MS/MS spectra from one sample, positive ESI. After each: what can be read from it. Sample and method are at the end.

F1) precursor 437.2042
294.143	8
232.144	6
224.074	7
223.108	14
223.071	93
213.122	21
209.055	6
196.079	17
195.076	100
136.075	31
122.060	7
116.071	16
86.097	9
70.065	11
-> Tentative composition C20H29N4O7+. Retention 2.5 min.
Peak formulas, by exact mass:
- 70.065 C4H8N+
- 86.097 C5H12N+
- 116.071 C5H10NO2+
- 122.060 C7H8NO+
- 136.075 C8H10NO+
- 195.076 C9H11N2O3+
- 209.055 C9H9N2O4+
- 213.122 C10H17N2O3+
- 223.071 C10H11N2O4+
- 223.108 C11H15N2O3+
- 232.144 C13H18N3O+

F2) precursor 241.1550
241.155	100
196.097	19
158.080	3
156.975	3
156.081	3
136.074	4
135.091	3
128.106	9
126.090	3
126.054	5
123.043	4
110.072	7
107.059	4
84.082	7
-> Tentative composition C12H21N2O3+. Retention 0.6 min.
Peak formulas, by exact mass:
- 126.054 C6H8NO2+
- 126.090 C7H12NO+
- 128.106 C7H14NO+
- 135.091 C8H11N2+
- 156.081 C11H10N+
- 158.080 C7H12NO3+
- 196.097 C10H14NO3+
- 241.155 precursor

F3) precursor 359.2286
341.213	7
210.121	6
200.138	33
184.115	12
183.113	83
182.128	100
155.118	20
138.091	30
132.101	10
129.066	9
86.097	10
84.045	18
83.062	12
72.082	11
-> Tentatively Gln-Val-Leu, CC(C)CC(NC(=O)C(NC(=O)C(N)CCC(N)=O)C(C)C)C(=O)O or a related isomer (C16H30N4O5, [M+H]+). Retention 2.7 min.
Peak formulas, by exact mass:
- 84.045 C4H6NO+
- 86.097 C5H12N+
- 129.066 C5H9N2O2+
- 132.101 C6H14NO2+
- 138.091 C8H12NO+
- 155.118 C8H15N2O+
- 182.128 C9H16N3O+
- 183.113 C9H15N2O2+
Possible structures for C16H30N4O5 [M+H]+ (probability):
- Gln-Val-Leu, CC(C)CC(NC(=O)C(NC(=O)C(N)CCC(N)=O)C(C)C)C(=O)O (0.37)
- Gln-Val-Ile, CCC(C)C(NC(=O)C(NC(=O)C(N)CCC(N)=O)C(C)C)C(=O)O (0.11)
- not listed (0.52)

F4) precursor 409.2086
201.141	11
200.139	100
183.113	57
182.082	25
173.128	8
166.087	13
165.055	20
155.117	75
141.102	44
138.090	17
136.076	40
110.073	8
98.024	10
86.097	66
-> Tentatively Asn-Leu-Tyr, CC(C)CC(NC(=O)C(N)CC(N)=O)C(=O)NC(Cc1ccc(O)cc1)C(=O)O or a related isomer (C19H28N4O6, [M+H]+). Likely class: Polypeptides. Retention 2.8 min.
Peak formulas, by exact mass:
- 86.097 C5H12N+
- 98.024 C4H4NO2+
- 136.076 C8H10NO+
- 138.090 C8H12NO+
- 141.102 C7H13N2O+
- 155.117 C8H15N2O+
- 165.055 C9H9O3+
- 166.087 C9H12NO2+
- 173.128 C8H17N2O2+
- 182.082 C9H12NO3+
- 183.113 C9H15N2O2+
- 200.139 C9H18N3O2+
Possible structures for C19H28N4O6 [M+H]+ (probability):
- Asn-Leu-Tyr, CC(C)CC(NC(=O)C(N)CC(N)=O)C(=O)NC(Cc1ccc(O)cc1)C(=O)O (0.42)
- Asn-Ile-Tyr, CCC(C)C(NC(=O)C(N)CC(N)=O)C(=O)NC(Cc1ccc(O)cc1)C(=O)O (0.10)
- not listed (0.48)

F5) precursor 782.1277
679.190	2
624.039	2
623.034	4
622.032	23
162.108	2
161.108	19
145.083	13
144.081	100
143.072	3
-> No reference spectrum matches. No formula scored well. By mass alone: 161.108 C10H13N2+, 144.081 C10H10N+. Retention 2.3 min.

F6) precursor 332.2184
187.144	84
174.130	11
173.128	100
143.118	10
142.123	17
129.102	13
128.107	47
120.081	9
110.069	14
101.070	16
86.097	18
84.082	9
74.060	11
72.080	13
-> Likely formula C15H29N3O5 ([M+H]+, ion C15H30N3O5+). Likely class: Carboxylic acids and derivatives. Retention 2.8 min.
Peak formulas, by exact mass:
- 72.080 C4H10N+
- 74.060 C3H8NO+
- 86.097 C5H12N+
- 101.070 C4H9N2O+
- 120.081 C8H10N+
- 128.107 C7H14NO+
- 129.102 C6H13N2O+
- 142.123 C8H16NO+
- 143.118 C7H15N2O+
- 173.128 C8H17N2O2+
- 187.144 C9H19N2O2+
Possible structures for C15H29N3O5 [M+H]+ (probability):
- Thr-Val-Ile, CCC(C)C(NC(=O)C(NC(=O)C(N)C(C)O)C(C)C)C(=O)O (0.19)
- Thr-Val-Leu, CC(C)CC(NC(=O)C(NC(=O)C(N)C(C)O)C(C)C)C(=O)O (0.17)
- not listed (0.64)

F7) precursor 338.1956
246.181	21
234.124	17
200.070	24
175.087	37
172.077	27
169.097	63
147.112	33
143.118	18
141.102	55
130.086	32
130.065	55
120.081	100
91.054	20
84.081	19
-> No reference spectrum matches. No formula scored well. By mass alone: 147.112 C6H15N2O2+, 143.118 C7H15N2O+, 141.102 C7H13N2O+, 130.086 C6H12NO2+, 130.065 C9H8N+, 120.081 C8H10N+, 91.054 C7H7+, 84.081 C5H10N+. Retention 2.9 min.

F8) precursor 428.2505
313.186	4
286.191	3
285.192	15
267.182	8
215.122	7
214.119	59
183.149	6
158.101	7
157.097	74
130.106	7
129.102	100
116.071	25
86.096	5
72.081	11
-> Tentatively CC(C)C(NC(=O)CN)C(=O)NCC(=O)NC(C(=O)N1CCCC1C(=O)O)C(C)C or a related isomer (C19H33N5O6, [M+H]+). Likely class: Polypeptides. Retention 2.9 min.
Peak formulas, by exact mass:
- 72.081 C4H10N+
- 86.096 C5H12N+
- 116.071 C5H10NO2+
- 129.102 C6H13N2O+
- 157.097 C7H13N2O2+
- 183.149 C10H19N2O+
- 214.119 C9H16N3O3+
- 267.182 C13H23N4O2+
- 285.192 C13H25N4O3+
- 313.186 C14H25N4O4+
Possible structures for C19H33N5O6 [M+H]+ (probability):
- CC(C)C(NC(=O)CN)C(=O)NCC(=O)NC(C(=O)N1CCCC1C(=O)O)C(C)C (0.61)
- not listed (0.39)

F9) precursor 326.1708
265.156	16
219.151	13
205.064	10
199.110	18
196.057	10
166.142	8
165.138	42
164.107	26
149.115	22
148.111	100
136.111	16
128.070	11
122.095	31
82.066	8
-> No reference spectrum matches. No formula scored well. By mass alone: 165.138 C10H17N2+. Retention 0.7 min.

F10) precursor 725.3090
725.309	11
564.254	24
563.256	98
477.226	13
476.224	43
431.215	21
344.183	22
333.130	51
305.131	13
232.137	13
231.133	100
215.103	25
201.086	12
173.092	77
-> Tentative composition C29H49N4O17+. Retention 1.0 min.
Peak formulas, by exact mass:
- 173.092 C7H13N2O3+
- 201.086 C8H13N2O4+
- 215.103 C9H15N2O4+
- 231.133 C10H19N2O4+
- 305.131 C24H17+
- 333.130 C13H21N2O8+
- 431.215 C20H33NO9+•
- 476.224 C20H34N3O10+
- 563.256 C23H39N4O12+
- 564.254 C27H38N3O10+
- 725.309 precursor

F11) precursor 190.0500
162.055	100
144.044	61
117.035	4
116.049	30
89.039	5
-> Likely Kynurenic acid, O=C(O)c1cc(=O)c2ccccc2[nH]1 (C10H7NO3, [M+H]+). Likely class: Quinolines and derivatives. Retention 2.5 min.
Peak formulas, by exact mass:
- 89.039 C7H5+
- 116.049 C8H6N+
- 144.044 C9H6NO+
- 162.055 C9H8NO2+
Possible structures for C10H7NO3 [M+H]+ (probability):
- Kynurenic acid, O=C(O)c1cc(=O)c2ccccc2[nH]1 (0.78)
- 8-hydroxy-2-quinolinecarboxylic acid, O=C(O)c1ccc2cccc(O)c2n1 (0.05)
- not listed (0.17)

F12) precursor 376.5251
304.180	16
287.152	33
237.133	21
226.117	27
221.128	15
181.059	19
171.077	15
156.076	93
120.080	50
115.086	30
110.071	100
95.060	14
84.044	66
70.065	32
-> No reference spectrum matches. No formula scored well. By mass alone: 156.076 C6H10N3O2+, 115.086 C5H11N2O+, 110.071 C5H8N3+, 95.060 C5H7N2+, 84.044 C4H6NO+, 70.065 C4H8N+. Retention 2.7 min.

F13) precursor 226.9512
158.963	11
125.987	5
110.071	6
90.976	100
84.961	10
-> Reads as inorganic or metal-containing ion. Retention 0.2 min.

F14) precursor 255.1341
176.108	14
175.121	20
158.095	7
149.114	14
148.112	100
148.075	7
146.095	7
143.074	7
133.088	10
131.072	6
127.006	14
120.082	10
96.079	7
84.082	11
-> Tentative composition C12H19N2O4+. Retention 1.8 min.
Peak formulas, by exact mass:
- 133.088 C9H11N+•
- 148.075 C9H10NO+
- 148.112 C10H14N+
- 176.108 C11H14NO+

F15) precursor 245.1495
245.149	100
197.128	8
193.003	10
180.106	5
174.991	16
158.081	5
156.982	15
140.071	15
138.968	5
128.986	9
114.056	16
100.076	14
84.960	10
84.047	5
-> The ion is C11H21N2O4+. A better scan would help confirm this. Retention 0.4 min.

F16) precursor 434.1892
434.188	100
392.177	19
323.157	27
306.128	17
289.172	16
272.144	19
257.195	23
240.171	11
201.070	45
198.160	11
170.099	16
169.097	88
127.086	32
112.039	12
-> Likely formula C17H31N5O4S2 ([M+H]+, ion C17H32N5O4S2+). A better scan would help confirm this. Retention 0.9 min.
Peak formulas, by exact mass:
- 112.039 C5H6NO2+
- 127.086 C6H11N2O+
- 169.097 C8H13N2O2+
- 198.160 C10H20N3O+
- 240.171 C12H22N3O2+
- 306.128 C15H20N3O2S+
- 323.157 C12H27N4O2S2+
- 392.177 C15H30N5O3S2+
- 434.188 precursor

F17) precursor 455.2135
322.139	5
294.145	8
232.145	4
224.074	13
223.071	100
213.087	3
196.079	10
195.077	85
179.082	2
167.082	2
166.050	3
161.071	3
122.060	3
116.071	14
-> Tentative composition C20H31N4O8+. This ion alone may not settle the call. Retention 2.5 min.
Peak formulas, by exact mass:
- 116.071 C5H10NO2+
- 195.077 C9H11N2O3+
- 223.071 C10H11N2O4+
- 294.145 C14H20N3O4+
- 322.139 C15H20N3O5+

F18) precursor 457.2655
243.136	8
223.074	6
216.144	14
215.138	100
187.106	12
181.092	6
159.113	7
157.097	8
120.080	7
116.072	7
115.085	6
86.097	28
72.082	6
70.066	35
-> Likely formula C21H36N4O7 ([M+H]+, ion C21H37N4O7+). Retention 2.9 min.
Peak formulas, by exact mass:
- 70.066 C4H8N+
- 86.097 C5H12N+
- 120.080 C8H10N+
- 157.097 C7H13N2O2+
- 159.113 C7H15N2O2+
- 181.092 C4H13N4O4+
- 215.138 C10H19N2O3+

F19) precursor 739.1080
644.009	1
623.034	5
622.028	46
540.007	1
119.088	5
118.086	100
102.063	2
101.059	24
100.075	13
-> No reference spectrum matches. No formula scored well. By mass alone: 118.086 C5H12NO2+, 101.059 C5H9O2+. Retention 0.3 min.

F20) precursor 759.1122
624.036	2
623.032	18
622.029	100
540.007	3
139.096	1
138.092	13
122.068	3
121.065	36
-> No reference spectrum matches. No formula scored well. By mass alone: 138.092 C8H12NO+, 121.065 C8H9O+. Retention 0.5 min.

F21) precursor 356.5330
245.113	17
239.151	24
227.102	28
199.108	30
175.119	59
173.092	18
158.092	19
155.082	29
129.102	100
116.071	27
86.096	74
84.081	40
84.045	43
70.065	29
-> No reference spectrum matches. No formula scored well. By mass alone: 155.082 C7H11N2O2+, 129.102 C6H13N2O+, 86.096 C5H12N+, 84.081 C5H10N+, 84.045 C4H6NO+, 70.065 C4H8N+. Retention 2.4 min.

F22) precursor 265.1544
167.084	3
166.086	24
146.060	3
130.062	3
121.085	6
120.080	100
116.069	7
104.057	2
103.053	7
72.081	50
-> Likely formula C14H20N2O3 ([M+H]+, ion C14H21N2O3+). Likely class: Carboxylic acids and derivatives. Retention 2.7 min.
Peak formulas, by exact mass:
- 72.081 C4H10N+
- 103.053 C8H7+
- 120.080 C8H10N+
- 166.086 C9H12NO2+
Possible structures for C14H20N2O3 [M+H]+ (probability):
- Valylphenylalanine, CC(C)C(N)C(=O)NC(Cc1ccccc1)C(=O)O (0.10)
- not listed (0.90)

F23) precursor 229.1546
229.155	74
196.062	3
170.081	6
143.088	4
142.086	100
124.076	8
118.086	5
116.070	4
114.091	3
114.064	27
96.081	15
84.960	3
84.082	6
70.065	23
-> Tentatively Tmap, CC(C(=O)N1CCCC1C(=O)[O-])[N+](C)(C)C (C11H21N2O3, [M]+). A better scan would help confirm this. Retention 0.3 min.
Peak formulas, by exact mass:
- 70.065 C4H8N+
- 84.082 C5H10N+
- 96.081 C6H10N+
- 118.086 C5H12NO2+
- 124.076 C7H10NO+
- 142.086 C7H12NO2+
- 170.081 C8H12NO3+
- 229.155 precursor
Possible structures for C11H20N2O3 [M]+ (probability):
- Tmap, CC(C(=O)N1CCCC1C(=O)[O-])[N+](C)(C)C (0.65)
- not listed (0.35)

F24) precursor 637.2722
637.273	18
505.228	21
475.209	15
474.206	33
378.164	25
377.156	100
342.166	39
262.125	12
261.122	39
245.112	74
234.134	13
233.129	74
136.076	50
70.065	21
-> Likely formula C29H40N4O12 ([M+H]+, ion C29H41N4O12+). Likely class: Carboxylic acids and derivatives. Retention 1.2 min.
Peak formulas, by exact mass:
- 70.065 C4H8N+
- 136.076 C8H10NO+
- 233.129 C13H17N2O2+
- 245.112 C10H17N2O5+
- 261.122 C14H17N2O3+
- 342.166 C15H24N3O6+
- 377.156 C15H25N2O9+
- 378.164 C15H26N2O9+•
- 474.206 C20H32N3O10+
- 637.273 precursor

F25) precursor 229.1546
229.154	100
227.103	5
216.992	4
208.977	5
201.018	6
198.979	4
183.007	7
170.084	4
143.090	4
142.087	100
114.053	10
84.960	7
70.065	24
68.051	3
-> The ion is C11H21N2O3+. A better scan would help confirm this. Retention 0.6 min.
Peak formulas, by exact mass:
- 70.065 C4H8N+
- 142.087 C7H12NO2+
- 229.154 precursor
Possible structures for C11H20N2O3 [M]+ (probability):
- Tmap, CC(C(=O)N1CCCC1C(=O)[O-])[N+](C)(C)C (0.25)
- not listed (0.75)

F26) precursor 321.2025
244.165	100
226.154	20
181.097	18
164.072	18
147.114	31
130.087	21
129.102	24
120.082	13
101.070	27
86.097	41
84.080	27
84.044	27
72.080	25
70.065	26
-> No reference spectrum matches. No formula scored well. By mass alone: 130.087 C6H12NO2+, 129.102 C6H13N2O+, 101.070 C4H9N2O+, 84.044 C4H6NO+, 72.080 C4H10N+, 70.065 C4H8N+. Retention 2.4 min.

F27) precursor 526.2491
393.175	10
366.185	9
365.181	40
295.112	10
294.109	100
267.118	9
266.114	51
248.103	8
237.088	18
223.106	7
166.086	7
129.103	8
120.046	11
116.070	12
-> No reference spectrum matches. No formula scored well. By mass alone: 129.103 C6H13N2O+. Retention 2.7 min.

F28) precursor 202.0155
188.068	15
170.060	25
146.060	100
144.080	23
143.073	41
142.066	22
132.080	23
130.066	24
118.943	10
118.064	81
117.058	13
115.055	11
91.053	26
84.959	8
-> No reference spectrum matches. No formula scored well. Retention 1.9 min.

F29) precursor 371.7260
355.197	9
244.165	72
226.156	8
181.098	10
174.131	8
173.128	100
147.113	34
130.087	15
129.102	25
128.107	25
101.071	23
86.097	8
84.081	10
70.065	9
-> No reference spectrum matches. No formula scored well. By mass alone: 147.113 C6H15N2O2+, 129.102 C6H13N2O+, 128.107 C7H14NO+, 101.071 C4H9N2O+, 84.081 C5H10N+, 70.065 C4H8N+. Retention 2.6 min.

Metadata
Organism or sample type: Acinonyx jubatus
Instrument: maXis
Study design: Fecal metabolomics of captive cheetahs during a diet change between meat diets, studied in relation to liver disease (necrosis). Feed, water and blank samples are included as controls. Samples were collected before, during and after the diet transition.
Run details: method: C18 positive ESI maXis; health: healthy; material: feces; treatment: diet change to new meat diet; time: DAY 21
Project: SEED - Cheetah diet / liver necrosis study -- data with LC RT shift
